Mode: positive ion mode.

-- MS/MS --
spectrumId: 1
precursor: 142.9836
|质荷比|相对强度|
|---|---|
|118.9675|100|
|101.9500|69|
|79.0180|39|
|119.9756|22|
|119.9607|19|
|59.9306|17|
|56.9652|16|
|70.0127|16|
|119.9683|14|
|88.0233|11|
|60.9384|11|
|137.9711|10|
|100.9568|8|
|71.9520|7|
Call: Likely inorganic or metal-containing ion. tR 23.2 min.

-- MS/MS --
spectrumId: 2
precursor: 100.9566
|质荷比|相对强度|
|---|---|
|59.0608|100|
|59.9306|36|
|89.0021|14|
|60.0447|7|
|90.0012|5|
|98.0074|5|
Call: No confident match or formula. tR 23.2 min.

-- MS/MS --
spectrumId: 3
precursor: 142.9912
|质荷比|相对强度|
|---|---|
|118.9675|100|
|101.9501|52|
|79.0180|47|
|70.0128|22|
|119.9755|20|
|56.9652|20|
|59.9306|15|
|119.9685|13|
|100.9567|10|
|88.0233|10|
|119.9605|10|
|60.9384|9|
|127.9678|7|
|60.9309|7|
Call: Likely inorganic or metal-containing ion. tR 23.2 min.

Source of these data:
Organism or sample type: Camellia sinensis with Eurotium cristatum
Medium: 26% initial moisture
Time: day 4
Setting: 30 C fermentation temperature
Project: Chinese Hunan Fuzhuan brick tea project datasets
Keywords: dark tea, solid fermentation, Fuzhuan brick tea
